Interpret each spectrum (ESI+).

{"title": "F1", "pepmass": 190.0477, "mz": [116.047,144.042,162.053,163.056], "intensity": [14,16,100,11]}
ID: Ranked ion formulas (unconfirmed): C8H9NNaO3+ (score 0.11, explains 78%). Neutral losses: CO to 162.053, CH2O2 to 144.042, C2H2O3 to 116.047. RT 1.2 min.

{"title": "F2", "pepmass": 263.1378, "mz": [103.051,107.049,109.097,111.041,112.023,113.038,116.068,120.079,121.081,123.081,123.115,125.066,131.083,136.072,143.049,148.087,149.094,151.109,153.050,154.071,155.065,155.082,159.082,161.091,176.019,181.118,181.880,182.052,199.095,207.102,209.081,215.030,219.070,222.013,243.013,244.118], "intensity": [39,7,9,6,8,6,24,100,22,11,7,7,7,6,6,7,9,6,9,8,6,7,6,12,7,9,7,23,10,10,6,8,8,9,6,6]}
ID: Best ion formula, uncertain: C14H19N2O3+. RT 2.3 min.

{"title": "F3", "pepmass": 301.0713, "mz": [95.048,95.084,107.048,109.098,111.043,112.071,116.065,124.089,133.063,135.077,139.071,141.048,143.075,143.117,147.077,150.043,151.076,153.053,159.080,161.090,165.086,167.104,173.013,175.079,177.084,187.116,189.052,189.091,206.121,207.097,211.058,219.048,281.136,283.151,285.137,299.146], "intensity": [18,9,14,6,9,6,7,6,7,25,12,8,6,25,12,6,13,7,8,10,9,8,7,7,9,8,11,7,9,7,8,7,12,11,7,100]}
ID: Unassigned. RT 2.4 min.

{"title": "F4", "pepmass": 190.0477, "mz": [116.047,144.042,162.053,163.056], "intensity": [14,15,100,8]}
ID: Ranked ion formulas (unconfirmed): C8H9NNaO3+ (score 0.11, explains 75%). Neutral losses: CO to 162.053, CH2O2 to 144.042, C2H2O3 to 116.047. RT 1.1 min.

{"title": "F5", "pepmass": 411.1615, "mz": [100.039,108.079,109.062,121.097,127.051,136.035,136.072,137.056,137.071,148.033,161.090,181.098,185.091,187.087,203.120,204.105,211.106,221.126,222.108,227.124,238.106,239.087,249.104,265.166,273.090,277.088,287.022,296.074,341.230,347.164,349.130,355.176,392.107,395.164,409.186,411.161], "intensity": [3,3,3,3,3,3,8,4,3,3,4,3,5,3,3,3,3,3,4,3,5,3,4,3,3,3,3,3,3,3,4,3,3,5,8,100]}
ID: Composition C18H28NaO9+; not identified further. A better scan would help confirm this. RT 2.6 min.

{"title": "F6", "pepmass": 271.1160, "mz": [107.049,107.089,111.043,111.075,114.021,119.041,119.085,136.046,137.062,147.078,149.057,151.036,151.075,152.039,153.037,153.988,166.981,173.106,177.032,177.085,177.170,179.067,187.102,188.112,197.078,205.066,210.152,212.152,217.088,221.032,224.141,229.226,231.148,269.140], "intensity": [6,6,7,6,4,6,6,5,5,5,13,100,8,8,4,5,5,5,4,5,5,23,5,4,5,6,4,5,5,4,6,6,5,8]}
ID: Small ions: 119.085 C9H11+, 107.049 C7H7O+. RT 1.8 min.

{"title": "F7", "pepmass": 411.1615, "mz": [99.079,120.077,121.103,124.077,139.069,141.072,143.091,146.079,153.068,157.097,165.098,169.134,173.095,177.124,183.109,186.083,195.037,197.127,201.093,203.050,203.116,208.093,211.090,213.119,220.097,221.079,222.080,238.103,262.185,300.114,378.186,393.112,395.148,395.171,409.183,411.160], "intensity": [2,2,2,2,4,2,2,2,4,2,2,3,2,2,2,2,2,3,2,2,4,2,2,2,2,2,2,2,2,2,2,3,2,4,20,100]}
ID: Composition C18H28NaO9+; not identified further. A better scan would help confirm this. RT 2.6 min.

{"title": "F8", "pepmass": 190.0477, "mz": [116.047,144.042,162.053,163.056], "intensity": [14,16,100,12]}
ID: Ranked ion formulas (unconfirmed): C8H9NNaO3+ (score 0.11, explains 73%). Neutral losses: CO to 162.053, CH2O2 to 144.042, C2H2O3 to 116.047. RT 1.3 min.

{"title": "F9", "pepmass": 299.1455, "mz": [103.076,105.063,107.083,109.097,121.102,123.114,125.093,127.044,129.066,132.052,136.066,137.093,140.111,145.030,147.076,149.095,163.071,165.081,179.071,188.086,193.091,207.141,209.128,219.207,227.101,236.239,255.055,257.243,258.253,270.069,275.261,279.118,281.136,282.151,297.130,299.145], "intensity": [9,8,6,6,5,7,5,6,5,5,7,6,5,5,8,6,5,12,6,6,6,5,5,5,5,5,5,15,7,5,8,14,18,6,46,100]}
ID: Best ion formula, uncertain: C13H24NaO6+. A better scan would help confirm this. RT 2.3 min.

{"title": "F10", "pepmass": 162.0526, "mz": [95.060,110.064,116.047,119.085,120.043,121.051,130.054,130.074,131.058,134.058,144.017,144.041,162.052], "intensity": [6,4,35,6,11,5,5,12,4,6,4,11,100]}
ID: Best ion formula, uncertain: C7H9NNaO2+. RT 1.2 min.

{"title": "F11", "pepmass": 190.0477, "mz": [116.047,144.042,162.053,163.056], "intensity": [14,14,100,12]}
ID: Ranked ion formulas (unconfirmed): C8H9NNaO3+ (score 0.09, explains 75%). Neutral losses: CO to 162.053, CH2O2 to 144.042, C2H2O3 to 116.047. RT 1.1 min.

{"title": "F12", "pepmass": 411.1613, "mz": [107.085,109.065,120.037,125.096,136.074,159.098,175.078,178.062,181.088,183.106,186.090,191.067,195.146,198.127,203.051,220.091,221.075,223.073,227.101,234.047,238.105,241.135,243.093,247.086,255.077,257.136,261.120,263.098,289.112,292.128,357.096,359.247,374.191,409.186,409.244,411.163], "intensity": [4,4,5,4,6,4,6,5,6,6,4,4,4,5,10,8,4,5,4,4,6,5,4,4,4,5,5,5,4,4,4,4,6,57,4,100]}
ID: Composition C18H28NaO9+; not identified further. A better scan would help confirm this. RT 2.5 min.

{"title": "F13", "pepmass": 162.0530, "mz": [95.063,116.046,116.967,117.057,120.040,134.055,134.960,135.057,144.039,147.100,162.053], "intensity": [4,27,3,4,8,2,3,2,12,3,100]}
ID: Best ion formula, uncertain: C7H9NNaO2+. A better scan would help confirm this. RT 1.2 min.

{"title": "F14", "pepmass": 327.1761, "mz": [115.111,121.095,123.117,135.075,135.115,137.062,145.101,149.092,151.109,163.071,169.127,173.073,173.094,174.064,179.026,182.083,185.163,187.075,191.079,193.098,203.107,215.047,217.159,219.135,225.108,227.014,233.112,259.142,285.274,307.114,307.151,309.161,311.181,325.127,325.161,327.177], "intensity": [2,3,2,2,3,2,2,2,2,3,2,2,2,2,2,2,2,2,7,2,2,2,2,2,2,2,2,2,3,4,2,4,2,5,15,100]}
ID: Small ions: 145.101 C11H13+, 123.117 C9H15+. RT 2.7 min.

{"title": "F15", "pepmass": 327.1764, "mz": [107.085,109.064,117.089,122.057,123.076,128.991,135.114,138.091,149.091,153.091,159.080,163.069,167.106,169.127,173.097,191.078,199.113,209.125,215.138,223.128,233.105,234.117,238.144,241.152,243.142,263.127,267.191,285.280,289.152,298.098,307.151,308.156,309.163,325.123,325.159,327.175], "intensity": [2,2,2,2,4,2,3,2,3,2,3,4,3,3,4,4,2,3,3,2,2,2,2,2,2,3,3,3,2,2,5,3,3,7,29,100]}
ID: Ranked ion formulas (unconfirmed): C12H27N2O8+ (score 0.53, explains 54%). If right, neutral C12H26N2O8, [M+H]+. Under C12H27N2O8+: peaks explained: 223.128 C8H19N2O5+, 215.138 C10H19N2O3+, 167.106 C10H15O2+, 159.080 C11H11O+, 153.091 C9H13O2+, 149.091 C5H13N2O3+, 138.091 C8H12NO+, 123.076 C3H11N2O3+, 109.064 C7H9O+, 107.085 C8H11+. RT 2.7 min.

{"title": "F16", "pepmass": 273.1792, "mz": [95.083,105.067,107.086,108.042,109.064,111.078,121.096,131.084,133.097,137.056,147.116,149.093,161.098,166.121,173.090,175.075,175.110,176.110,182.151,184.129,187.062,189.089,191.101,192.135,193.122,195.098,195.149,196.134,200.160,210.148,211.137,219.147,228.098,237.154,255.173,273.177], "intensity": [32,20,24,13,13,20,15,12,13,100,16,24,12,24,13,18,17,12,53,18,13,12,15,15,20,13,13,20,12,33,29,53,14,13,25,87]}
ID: Neutral losses: 3 H2O to 219.147. Small ions: 133.097 C5H13N2O2+, 121.096 C4H13N2O2+, 107.086 C8H11+. RT 2.6 min.

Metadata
Sample origin: Atta texana
Mass spectrometer: maXis
Extract: dichloromethane-methanol (2:1)
Method: C18 reversed phase LC, maXis Q-TOF, ESI positive
Material: fungus garden
Setting: fungus garden layer A
Title: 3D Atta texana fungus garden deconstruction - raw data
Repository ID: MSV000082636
